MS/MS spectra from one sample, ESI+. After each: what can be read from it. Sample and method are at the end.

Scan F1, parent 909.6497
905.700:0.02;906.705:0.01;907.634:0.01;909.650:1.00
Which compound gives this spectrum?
Best ion formula, uncertain: C46H94NaO15+. Another ion of the same compound would help confirm this. Retention time: 8.1 min.

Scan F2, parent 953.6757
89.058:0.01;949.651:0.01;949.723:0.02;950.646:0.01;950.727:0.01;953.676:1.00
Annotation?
The ion is C48H98NaO16+. Another ion of the same compound would help confirm this. Retention time: 8.1 min.

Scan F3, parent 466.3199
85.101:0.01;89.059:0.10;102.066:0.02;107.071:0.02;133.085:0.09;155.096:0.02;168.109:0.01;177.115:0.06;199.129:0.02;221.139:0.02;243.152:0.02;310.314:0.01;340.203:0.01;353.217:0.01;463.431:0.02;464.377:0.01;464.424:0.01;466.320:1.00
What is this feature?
Low-mass fragments fit 102.066 C3H8N3O+, 89.059 C4H9O2+, 85.101 C6H13+. Commonly read as 89.059 (polyethylene glycol unit), though other structures fit. Retention time: 8.1 min.

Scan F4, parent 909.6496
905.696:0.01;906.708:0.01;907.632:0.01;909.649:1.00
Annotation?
Best ion formula, uncertain: C46H94NaO15+. Another ion of the same compound would help confirm this. Retention time: 8.2 min.

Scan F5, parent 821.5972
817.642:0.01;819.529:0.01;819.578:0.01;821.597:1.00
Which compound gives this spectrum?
Best ion formula, uncertain: C42H86NaO13+. Another ion of the same compound would help confirm this. Retention time: 8.2 min.

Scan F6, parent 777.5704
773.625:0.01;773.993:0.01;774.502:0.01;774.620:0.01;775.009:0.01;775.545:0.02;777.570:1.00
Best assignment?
Best ion formula, uncertain: C40H82NaO12+. Another ion of the same compound would help confirm this. Retention time: 8.2 min.

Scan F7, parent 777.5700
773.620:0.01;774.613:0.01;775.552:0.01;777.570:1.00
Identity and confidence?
Best ion formula, uncertain: C40H82NaO12+. Another ion of the same compound would help confirm this. Retention time: 8.2 min.

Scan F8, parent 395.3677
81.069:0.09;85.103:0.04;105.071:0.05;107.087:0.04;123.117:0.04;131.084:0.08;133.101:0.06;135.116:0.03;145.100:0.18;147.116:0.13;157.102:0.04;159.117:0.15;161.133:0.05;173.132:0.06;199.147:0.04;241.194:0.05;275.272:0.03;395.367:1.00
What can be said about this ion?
The ion is C29H47+. A better scan would help confirm this. Retention time: 8.2 min.
Annotated peaks: m/z 81.069 C6H9+; m/z 123.117 C9H15+; m/z 133.101 C10H13+; m/z 135.116 C10H15+; m/z 145.100 C11H13+; m/z 147.116 C11H15+; m/z 157.102 C12H13+; m/z 159.117 C12H15+; m/z 173.132 C13H17+; m/z 241.194 C18H25+ (loss of C11H22); m/z 275.272 C20H35+ (loss of C9H12); m/z 395.367 C29H47+ precursor

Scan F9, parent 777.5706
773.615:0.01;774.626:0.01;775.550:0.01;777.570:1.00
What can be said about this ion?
Best ion formula, uncertain: C40H82NaO12+. Another ion of the same compound would help confirm this. Retention time: 8.2 min.

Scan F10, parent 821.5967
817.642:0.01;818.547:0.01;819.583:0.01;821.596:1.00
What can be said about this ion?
Best ion formula, uncertain: C42H86NaO13+. Another ion of the same compound would help confirm this. Retention time: 8.2 min.

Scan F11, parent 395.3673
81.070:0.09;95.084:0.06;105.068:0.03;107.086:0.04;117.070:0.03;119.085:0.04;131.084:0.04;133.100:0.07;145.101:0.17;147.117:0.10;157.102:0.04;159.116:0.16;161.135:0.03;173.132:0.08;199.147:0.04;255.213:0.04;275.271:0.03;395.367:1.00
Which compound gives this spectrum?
Best ion formula, uncertain: C29H47+. Retention time: 8.2 min.
Possible structures (probability): Ikshusterol, CCC(CCC(C)C1CCC2C3C(O)C=C4CC(O)CCC4(C)C3CCC12C)C(C)C as [M+H-2H2O]+, p=0.19; Stigmast-4-ene-3,6-diol, CCC(CCC(C)C1CCC2C3CC(O)C4=CC(O)CCC4(C)C3CCC12C)C(C)C as [M+H-2H2O]+, p=0.04; CCC(CCC(C)C1CCC2C3C=CC4=CC=CCC4(C)C3CCC12C)C(C)C as [M+H]+, p=0.04; none of these, p=0.73
Annotated peaks: m/z 81.070 C6H9+; m/z 107.086 C8H11+; m/z 117.070 C9H9+; m/z 119.085 C9H11+; m/z 131.084 C10H11+; m/z 133.100 C10H13+; m/z 145.101 C11H13+; m/z 147.117 C11H15+; m/z 159.116 C12H15+; m/z 173.132 C13H17+; m/z 395.367 C29H47+ precursor

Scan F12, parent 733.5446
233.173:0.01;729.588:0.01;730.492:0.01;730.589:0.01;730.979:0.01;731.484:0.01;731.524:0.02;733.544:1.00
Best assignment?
Best ion formula, uncertain: C38H78NaO11+. Another ion of the same compound would help confirm this. Retention time: 8.2 min.

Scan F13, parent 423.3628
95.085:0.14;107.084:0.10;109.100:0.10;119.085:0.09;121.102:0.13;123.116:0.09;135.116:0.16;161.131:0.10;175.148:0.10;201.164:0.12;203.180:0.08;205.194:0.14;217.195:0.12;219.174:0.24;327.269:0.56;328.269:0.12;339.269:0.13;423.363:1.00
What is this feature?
Likely formula C30H46O ([M+H]+, ion C30H47O+). Retention time: 8.2 min.
Annotated peaks: m/z 95.085 C7H11+; m/z 119.085 C9H11+; m/z 121.102 C9H13+; m/z 123.116 C9H15+; m/z 135.116 C10H15+; m/z 175.148 C13H19+; m/z 201.164 C15H21+; m/z 203.180 C15H23+; m/z 205.194 C15H25+; m/z 217.195 C16H25+; m/z 219.174 C15H23O+; m/z 327.269 C23H35O+ (loss of C7H12); m/z 339.269 C24H35O+ (loss of C6H12); m/z 423.363 C30H47O+ precursor

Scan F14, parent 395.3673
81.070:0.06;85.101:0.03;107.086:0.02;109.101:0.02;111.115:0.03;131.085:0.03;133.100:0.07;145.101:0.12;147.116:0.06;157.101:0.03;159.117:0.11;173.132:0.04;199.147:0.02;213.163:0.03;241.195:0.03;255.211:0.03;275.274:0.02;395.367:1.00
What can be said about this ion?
Best ion formula, uncertain: C29H47+. Likely class: Steroids and steroid derivatives. Retention time: 8.2 min.
Possible structures (probability): Ikshusterol, CCC(CCC(C)C1CCC2C3C(O)C=C4CC(O)CCC4(C)C3CCC12C)C(C)C as [M+H-2H2O]+, p=0.19; Stigmast-4-ene-3,6-diol, CCC(CCC(C)C1CCC2C3CC(O)C4=CC(O)CCC4(C)C3CCC12C)C(C)C as [M+H-2H2O]+, p=0.04; CCC(CCC(C)C1CCC2C3C=CC4=CC=CCC4(C)C3CCC12C)C(C)C as [M+H]+, p=0.04; none of these, p=0.73
Annotated peaks: m/z 81.070 C6H9+; m/z 85.101 C6H13+; m/z 107.086 C8H11+; m/z 109.101 C8H13+; m/z 131.085 C10H11+; m/z 133.100 C10H13+; m/z 145.101 C11H13+; m/z 147.116 C11H15+; m/z 157.101 C12H13+; m/z 159.117 C12H15+; m/z 173.132 C13H17+; m/z 199.147 C15H19+ (loss of C14H28); m/z 213.163 C16H21+ (loss of C13H26); m/z 241.195 C18H25+ (loss of C11H22); m/z 255.211 C19H27+ (loss of C10H20); m/z 275.274 C20H35+ (loss of C9H12); m/z 395.367 C29H47+ precursor

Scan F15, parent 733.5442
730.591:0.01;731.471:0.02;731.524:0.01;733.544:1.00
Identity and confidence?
Best ion formula, uncertain: C38H78NaO11+. Another ion of the same compound would help confirm this. Retention time: 8.2 min.

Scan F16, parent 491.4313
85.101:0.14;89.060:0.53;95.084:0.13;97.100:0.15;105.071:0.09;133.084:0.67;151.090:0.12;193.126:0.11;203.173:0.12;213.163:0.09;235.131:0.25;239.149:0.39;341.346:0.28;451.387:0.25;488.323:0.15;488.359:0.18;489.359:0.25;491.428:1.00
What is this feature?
Likely formula C28H58O6 ([M+H]+, ion C28H59O6+). Retention time: 8.3 min.

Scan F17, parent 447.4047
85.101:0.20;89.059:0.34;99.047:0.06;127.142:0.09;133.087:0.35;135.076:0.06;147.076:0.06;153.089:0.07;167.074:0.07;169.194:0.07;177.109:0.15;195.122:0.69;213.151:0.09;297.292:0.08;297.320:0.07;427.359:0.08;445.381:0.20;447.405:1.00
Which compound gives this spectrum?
Best ion formula, uncertain: C26H55O5+. Retention time: 8.4 min.
Possible structures for C26H54O5 [M+H]+ (probability): 2-[2-[2-(2-octadecoxyethoxy)ethoxy]ethoxy]ethanol, CCCCCCCCCCCCCCCCCCOCCOCCOCCOCCO, p=0.33; none of these, p=0.67
Annotated peaks: m/z 85.101 C6H13+; m/z 169.194 C12H25+; m/z 195.122 C8H19O5+; m/z 447.405 C26H55O5+ precursor

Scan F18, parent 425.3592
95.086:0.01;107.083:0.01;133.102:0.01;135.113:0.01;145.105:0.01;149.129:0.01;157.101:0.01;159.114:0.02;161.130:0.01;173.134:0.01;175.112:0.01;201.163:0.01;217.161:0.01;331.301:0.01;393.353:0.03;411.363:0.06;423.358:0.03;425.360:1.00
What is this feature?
Best ion formula, uncertain: C24H50NaO4+. Another ion of the same compound would help confirm this. Retention time: 8.4 min.

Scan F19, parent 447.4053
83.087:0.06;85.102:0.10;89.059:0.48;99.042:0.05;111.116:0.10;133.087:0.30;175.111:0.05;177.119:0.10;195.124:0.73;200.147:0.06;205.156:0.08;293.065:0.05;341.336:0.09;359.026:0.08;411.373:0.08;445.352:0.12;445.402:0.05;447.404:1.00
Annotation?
Best ion formula, uncertain: C26H55O5+. A better scan would help confirm this. Retention time: 8.4 min.

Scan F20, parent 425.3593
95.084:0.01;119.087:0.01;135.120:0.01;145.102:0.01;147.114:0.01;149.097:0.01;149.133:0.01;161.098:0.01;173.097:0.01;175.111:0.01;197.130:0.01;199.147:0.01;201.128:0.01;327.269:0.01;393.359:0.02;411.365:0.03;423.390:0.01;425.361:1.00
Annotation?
The ion is C24H50NaO4+. Another ion of the same compound would help confirm this. Retention time: 8.4 min.

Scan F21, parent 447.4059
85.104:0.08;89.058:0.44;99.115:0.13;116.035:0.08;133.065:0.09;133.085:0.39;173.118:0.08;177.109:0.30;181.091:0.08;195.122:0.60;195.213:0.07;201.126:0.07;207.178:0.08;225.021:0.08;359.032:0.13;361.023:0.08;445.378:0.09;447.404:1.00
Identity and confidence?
Best ion formula, uncertain: C26H55O5+. A better scan would help confirm this. Retention time: 8.4 min.

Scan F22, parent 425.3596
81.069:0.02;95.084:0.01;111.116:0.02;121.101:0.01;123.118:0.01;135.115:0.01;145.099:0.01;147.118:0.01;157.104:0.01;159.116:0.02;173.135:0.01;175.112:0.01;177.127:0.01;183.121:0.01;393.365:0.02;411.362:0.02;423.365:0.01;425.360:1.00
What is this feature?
The ion is C24H50NaO4+. Another ion of the same compound would help confirm this. Retention time: 8.4 min.

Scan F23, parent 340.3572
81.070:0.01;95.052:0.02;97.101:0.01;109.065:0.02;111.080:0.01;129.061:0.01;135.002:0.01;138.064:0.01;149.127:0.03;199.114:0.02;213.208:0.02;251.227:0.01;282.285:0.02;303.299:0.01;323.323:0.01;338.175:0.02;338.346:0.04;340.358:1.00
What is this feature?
The ion is C22H46NO+. A better scan would help confirm this. Retention time: 8.4 min.

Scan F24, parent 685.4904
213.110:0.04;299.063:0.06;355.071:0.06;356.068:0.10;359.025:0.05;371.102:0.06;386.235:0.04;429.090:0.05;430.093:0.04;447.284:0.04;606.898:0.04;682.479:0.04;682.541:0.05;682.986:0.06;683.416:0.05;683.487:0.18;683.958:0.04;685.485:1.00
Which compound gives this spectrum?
Best ion formula, uncertain: C38H69O10+. A better scan would help confirm this. Retention time: 8.4 min.

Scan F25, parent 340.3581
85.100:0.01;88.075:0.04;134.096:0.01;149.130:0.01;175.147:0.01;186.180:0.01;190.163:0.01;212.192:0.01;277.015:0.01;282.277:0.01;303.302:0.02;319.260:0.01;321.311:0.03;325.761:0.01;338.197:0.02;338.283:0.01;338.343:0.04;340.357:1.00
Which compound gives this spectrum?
The ion is C22H46NO+. A better scan would help confirm this. Retention time: 8.4 min.
